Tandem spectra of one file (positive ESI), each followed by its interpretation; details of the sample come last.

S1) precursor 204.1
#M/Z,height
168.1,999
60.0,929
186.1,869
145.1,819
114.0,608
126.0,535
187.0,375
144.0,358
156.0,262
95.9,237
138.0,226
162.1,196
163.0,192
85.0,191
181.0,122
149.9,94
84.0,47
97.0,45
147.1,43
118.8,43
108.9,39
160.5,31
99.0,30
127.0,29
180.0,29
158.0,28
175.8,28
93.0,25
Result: Composition C8H14NO5+; not identified further. This scan alone may not settle the call. The spectrum may be mixed. RT 18.5 min. Collision energy 35.

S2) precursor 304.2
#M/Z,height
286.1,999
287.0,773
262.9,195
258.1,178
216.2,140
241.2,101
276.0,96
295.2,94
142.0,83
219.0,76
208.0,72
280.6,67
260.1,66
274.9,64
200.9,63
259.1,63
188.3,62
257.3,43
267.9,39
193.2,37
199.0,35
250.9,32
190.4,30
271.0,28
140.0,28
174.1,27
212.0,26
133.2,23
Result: Ion formula probably C16H34NO4+. This scan alone may not settle the call. The spectrum may be mixed. RT 18.4 min. Collision energy 35.

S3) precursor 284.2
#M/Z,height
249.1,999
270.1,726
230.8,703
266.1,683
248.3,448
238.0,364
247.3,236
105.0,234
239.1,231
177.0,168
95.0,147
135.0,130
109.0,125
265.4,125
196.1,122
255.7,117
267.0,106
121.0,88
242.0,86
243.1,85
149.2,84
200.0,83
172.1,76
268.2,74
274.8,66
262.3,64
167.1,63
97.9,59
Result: Ion formula probably C11H26NO7+. This spectrum alone may not be enough to confirm it. RT 18.7 min. Collision energy 35.

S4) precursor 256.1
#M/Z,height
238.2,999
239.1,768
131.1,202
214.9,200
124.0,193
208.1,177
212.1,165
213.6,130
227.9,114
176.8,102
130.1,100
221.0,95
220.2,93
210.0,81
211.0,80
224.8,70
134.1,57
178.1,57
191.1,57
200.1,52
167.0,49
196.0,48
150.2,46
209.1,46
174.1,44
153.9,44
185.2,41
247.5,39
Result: Ion formula probably C9H22NO7+. This spectrum alone may not be enough to confirm it. RT 18.6 min. Collision energy 35.

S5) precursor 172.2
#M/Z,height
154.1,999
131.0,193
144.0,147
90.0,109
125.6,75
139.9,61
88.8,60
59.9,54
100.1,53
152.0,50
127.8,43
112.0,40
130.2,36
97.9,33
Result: Ion formula probably C10H22NO+. This scan alone may not settle the call. The spectrum may be mixed. RT 18.6 min. Collision energy 35.

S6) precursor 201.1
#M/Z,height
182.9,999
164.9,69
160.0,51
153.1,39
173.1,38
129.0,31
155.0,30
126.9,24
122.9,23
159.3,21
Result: Ion formula probably C9H13O5+. This spectrum alone may not be enough to confirm it. The spectrum may be mixed. RT 18.5 min. Collision energy 35.

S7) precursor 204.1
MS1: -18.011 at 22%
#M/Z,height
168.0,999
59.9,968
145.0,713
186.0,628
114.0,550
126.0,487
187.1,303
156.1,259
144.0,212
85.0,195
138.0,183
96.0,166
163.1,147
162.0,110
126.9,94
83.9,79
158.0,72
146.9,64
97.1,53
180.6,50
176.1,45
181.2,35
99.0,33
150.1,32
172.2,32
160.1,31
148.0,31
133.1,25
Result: Composition C8H14NO5+; not identified further. This scan alone may not settle the call. RT 18.4 min. Collision energy 35.

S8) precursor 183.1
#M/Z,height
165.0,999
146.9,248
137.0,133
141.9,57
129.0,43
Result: Ion formula probably C6H15O6+. This spectrum alone may not be enough to confirm it. The spectrum may be mixed. RT 18.6 min. Collision energy 35.

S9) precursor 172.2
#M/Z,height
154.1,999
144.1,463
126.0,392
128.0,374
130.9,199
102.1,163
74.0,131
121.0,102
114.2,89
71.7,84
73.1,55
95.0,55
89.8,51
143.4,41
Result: Ion formula probably C10H22NO+. This scan alone may not settle the call. The spectrum may be mixed. RT 18.6 min. Collision energy 35.

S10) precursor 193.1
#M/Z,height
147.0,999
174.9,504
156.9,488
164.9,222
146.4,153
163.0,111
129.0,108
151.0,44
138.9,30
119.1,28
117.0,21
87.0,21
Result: Ion formula probably C7H13O6+. This spectrum alone may not be enough to confirm it. The spectrum may be mixed. RT 18.5 min. Collision energy 35.

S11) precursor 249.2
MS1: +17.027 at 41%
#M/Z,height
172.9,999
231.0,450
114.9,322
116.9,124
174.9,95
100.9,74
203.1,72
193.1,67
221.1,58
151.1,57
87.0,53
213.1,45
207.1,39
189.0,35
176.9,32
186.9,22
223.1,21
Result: Ion formula probably C13H29O4+. This spectrum alone may not be enough to confirm it. RT 18.4 min. Collision energy 35.

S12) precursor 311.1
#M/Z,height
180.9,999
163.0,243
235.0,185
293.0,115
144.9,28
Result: Ion formula probably C12H15N4O4S+. This spectrum alone may not be enough to confirm it. RT 18.2 min. Collision energy 35.

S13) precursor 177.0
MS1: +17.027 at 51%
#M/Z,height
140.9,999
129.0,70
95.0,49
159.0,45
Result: Composition C6H9O6+; not identified further. This scan alone may not settle the call. RT 18.6 min. Collision energy 35.

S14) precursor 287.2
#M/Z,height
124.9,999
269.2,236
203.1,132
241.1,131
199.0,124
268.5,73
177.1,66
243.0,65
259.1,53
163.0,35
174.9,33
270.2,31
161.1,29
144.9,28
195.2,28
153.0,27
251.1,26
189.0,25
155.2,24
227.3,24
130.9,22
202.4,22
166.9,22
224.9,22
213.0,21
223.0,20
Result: Ion formula probably C16H31O4+. This spectrum alone may not be enough to confirm it. RT 18.2 min. Collision energy 35.

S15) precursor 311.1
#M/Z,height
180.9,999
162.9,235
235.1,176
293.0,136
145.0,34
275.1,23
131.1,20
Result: Ion formula probably C12H15N4O4S+. This spectrum alone may not be enough to confirm it. RT 18.2 min. Collision energy 35.

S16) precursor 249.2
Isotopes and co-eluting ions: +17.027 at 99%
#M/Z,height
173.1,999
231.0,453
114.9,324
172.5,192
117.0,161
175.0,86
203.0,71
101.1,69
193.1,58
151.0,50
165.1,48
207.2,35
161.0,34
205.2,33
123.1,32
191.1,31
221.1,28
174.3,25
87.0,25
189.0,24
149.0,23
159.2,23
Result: Ion formula probably C13H29O4+. This spectrum alone may not be enough to confirm it. RT 18.4 min. Collision energy 35.

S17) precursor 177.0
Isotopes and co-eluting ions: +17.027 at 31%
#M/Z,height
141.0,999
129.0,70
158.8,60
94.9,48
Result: Composition C6H9O6+; not identified further. This scan alone may not settle the call. RT 18.6 min. Collision energy 35.

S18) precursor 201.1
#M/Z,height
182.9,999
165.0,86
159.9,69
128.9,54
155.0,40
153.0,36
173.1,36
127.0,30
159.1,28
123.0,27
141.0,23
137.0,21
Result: Ion formula probably C9H13O5+. This spectrum alone may not be enough to confirm it. RT 18.4 min. Collision energy 35.

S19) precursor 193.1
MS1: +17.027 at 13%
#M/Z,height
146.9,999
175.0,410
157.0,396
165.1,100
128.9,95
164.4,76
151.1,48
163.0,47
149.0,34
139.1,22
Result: Ion formula probably C7H13O6+. This spectrum alone may not be enough to confirm it. RT 18.5 min. Collision energy 35.

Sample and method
Listed for the study as a whole: Petroselinum crispum, blank sample
Mass spectrometer: LTQ-FT (Thermo Fisher Scientific)
Sample: organism: Petroselinum crispum; treatment: greenhouse grown, 15N labeled; cultivar: Paramount; tissue: shoot
Dataset: LC-MS analysis of parsley
